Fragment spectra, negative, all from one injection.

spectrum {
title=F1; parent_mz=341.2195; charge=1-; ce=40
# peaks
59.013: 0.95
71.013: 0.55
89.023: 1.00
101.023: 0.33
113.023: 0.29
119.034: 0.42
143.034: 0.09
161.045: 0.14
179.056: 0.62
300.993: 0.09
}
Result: Not annotated. The spectrum may be mixed. Observed at 1.5 min.

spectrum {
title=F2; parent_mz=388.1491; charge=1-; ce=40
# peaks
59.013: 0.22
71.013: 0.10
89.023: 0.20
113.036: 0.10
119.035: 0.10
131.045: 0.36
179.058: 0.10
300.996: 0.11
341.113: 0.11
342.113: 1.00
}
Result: Not annotated. The spectrum may be mixed. Observed at 1.3 min.

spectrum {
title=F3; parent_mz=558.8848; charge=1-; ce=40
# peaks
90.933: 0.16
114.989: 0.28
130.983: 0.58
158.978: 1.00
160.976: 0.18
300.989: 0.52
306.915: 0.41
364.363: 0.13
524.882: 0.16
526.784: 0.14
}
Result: Likely inorganic or metal-containing ion. Estimated probability 0.65. The spectrum may be mixed. Observed at 1.2 min.

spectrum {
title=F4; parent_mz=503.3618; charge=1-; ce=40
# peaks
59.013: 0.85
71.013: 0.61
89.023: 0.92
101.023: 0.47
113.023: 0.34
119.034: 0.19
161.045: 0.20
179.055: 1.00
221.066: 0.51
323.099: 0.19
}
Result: Ranked ion formulas (unconfirmed): C28H47N4O4- (80% of fragment height). The spectrum may be mixed. Observed at 1.4 min.

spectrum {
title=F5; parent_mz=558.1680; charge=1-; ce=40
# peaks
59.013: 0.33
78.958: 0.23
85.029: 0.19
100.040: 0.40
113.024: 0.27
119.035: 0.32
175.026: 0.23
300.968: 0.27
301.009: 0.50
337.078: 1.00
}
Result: Unassigned. Observed at 1.3 min.

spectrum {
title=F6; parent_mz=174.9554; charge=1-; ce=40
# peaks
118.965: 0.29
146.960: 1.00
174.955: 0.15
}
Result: Likely calcium adduct ion: CaC3H3O6-. Estimated probability 0.89. Observed at 1.1 min.

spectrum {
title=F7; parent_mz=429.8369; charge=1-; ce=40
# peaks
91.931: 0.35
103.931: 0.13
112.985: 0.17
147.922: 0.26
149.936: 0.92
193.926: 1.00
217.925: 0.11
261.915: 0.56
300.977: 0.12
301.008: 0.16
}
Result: Likely inorganic or metal-containing ion. Estimated probability 0.65. Observed at 1.2 min.

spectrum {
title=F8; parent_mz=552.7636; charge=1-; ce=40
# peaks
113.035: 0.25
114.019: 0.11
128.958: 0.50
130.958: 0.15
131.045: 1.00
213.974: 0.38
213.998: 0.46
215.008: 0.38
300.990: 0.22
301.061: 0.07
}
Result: No annotation. The spectrum may be mixed. Observed at 1.3 min.

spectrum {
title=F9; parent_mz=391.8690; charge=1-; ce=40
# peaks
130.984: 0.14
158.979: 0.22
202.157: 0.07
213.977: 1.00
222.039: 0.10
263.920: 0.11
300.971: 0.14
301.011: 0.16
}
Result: Likely inorganic or metal-containing ion. Estimated probability 0.65. Observed at 1.2 min.

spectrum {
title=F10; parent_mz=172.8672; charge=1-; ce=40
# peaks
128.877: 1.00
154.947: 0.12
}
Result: Likely inorganic or metal-containing ion. Estimated probability 0.80. Observed at 1.1 min.

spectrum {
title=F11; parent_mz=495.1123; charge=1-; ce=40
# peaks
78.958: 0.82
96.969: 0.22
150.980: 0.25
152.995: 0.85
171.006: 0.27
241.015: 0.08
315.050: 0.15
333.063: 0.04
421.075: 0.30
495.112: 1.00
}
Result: Losses from the precursor: C12H20O10 to 171.006. Ranked ion formulas (unconfirmed): C16H24N4O12P- (93% of fragment height). Observed at 1.3 min.

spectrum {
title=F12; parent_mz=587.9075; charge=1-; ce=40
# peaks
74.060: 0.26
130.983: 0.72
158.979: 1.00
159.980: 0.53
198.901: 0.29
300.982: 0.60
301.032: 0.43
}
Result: Likely inorganic or metal-containing ion. Estimated probability 0.65. Observed at 1.2 min.

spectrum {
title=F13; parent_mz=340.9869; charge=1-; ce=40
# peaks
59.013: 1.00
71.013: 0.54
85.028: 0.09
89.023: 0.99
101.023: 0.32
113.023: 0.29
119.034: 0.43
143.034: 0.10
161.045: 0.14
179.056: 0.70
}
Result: No annotation. Observed at 1.4 min.

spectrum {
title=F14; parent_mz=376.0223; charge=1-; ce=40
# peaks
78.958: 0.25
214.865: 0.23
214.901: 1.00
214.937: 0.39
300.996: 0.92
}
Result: Likely inorganic or metal-containing ion. Estimated probability 0.65. Observed at 1.3 min.

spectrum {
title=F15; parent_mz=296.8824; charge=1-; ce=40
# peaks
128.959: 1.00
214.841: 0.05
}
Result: Likely inorganic or metal-containing ion. Estimated probability 0.65. Observed at 1.2 min.

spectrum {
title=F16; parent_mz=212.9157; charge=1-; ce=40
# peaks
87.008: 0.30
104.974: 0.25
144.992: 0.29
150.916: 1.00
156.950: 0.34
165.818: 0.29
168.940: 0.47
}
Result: Likely inorganic or metal-containing ion. Estimated probability 0.80. The spectrum may be mixed. Observed at 0.9 min.

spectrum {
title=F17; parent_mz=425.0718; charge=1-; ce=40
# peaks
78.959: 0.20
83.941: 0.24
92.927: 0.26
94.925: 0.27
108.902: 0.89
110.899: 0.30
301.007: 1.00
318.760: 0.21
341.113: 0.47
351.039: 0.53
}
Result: Likely inorganic or metal-containing ion. Estimated probability 0.65. The spectrum may be mixed. Observed at 1.3 min.

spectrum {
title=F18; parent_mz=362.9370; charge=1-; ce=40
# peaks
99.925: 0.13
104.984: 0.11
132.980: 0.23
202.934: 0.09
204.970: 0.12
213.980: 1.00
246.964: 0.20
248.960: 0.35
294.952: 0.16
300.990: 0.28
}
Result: Likely inorganic or metal-containing ion. Estimated probability 0.65. Observed at 1.2 min.

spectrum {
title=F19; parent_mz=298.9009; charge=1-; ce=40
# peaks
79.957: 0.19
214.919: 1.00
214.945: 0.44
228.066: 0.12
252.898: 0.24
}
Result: Likely inorganic or metal-containing ion. Estimated probability 0.65. The spectrum may be mixed. Observed at 0.9 min.

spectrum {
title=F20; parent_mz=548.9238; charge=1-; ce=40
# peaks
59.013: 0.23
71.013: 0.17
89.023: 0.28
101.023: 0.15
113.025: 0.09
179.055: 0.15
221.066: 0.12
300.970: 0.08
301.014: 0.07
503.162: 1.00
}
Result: No confident match or formula. The spectrum may be mixed. Observed at 1.5 min.

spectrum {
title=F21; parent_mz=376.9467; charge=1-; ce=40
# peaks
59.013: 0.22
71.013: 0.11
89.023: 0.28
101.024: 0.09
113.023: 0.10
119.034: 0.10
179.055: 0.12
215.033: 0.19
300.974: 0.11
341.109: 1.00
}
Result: No confident match or formula. Observed at 1.4 min.

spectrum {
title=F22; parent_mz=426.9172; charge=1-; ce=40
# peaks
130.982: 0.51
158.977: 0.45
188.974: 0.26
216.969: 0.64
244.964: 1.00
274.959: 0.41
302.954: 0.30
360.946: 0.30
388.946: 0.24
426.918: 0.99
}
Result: Likely inorganic or metal-containing ion. Estimated probability 0.80. The spectrum may be mixed. Observed at 1.2 min.

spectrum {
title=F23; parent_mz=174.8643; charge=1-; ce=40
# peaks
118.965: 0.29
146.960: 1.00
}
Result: Likely inorganic or metal-containing ion. Estimated probability 0.80. The spectrum may be mixed. Observed at 0.9 min.

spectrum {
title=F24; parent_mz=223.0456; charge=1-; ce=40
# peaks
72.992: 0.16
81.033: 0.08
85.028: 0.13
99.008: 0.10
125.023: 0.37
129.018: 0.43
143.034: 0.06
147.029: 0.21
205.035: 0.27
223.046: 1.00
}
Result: No annotation. Observed at 1.3 min.

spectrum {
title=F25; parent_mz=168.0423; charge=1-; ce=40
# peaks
78.958: 1.00 [O3P- (loss of C4H11NO)]
96.959: 0.35
}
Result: Tentative composition C4H11NO4P-. This ion alone may not settle the call. Estimated probability 0.79. Observed at 1.3 min.

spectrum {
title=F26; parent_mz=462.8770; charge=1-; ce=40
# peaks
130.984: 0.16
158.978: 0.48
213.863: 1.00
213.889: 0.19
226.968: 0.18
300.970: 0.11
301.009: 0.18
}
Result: Likely inorganic or metal-containing ion. Estimated probability 0.65. Observed at 1.2 min.

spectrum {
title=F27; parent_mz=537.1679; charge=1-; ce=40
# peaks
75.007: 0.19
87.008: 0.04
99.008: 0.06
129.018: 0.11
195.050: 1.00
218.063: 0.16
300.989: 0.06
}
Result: No annotation. Observed at 1.4 min.

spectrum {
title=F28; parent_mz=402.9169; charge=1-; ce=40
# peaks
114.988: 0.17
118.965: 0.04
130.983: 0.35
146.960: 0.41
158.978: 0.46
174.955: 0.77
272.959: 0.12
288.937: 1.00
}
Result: Likely inorganic or metal-containing ion. Estimated probability 0.80. Observed at 1.1 min.

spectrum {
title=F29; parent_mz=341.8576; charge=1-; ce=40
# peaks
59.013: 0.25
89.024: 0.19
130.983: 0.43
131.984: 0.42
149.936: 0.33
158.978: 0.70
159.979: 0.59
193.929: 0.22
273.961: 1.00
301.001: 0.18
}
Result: Likely inorganic or metal-containing ion. Estimated probability 0.80. The spectrum may be mixed. Observed at 1.2 min.

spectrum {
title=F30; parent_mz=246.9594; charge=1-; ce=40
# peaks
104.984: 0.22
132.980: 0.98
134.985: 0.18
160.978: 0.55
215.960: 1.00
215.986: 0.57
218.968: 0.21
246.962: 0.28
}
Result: Likely inorganic or metal-containing ion. Estimated probability 0.65. Observed at 1.2 min.

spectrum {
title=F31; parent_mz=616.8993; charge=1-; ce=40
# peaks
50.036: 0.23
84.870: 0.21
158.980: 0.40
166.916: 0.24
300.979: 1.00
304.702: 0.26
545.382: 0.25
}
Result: Likely inorganic or metal-containing ion. Estimated probability 0.65. Observed at 1.2 min.

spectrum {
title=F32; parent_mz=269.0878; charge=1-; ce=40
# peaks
59.013: 0.45 [C2H3O2-]
71.013: 0.28 [C3H3O2-]
75.007: 0.17 [C2H3O3-]
78.958: 0.32
89.023: 0.54 [C3H5O3-]
101.023: 0.24 [C4H5O3-]
119.034: 0.19 [C4H7O4-]
149.045: 0.15 [C5H9O5-]
179.056: 0.16 [C6H11O6- (loss of C3H6O3)]
195.051: 1.00
}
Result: Composition C9H17O9-; not identified further. Estimated probability 0.90. Observed at 1.3 min.

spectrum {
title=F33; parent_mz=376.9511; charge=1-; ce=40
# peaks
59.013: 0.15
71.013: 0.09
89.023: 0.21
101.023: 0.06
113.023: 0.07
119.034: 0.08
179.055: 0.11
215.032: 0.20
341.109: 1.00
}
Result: Unassigned. The spectrum may be mixed. Observed at 1.4 min.

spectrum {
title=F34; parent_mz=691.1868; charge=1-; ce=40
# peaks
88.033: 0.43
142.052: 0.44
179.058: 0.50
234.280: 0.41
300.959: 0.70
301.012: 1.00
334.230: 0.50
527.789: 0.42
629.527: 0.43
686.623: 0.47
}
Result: Tentative composition C26H40ClO19-. This ion alone may not settle the call. Observed at 1.4 min.

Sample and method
Organism or sample type: Triticum aestivum
Acquired on: Thermo Q Exactive HF-X Orbitrap
Sample: method: negative polarity, C18; extract: 80% methanol; strain: Zhengmai 7698; material: grain; cultivar: ZM7698; sample source: wheat grains
Data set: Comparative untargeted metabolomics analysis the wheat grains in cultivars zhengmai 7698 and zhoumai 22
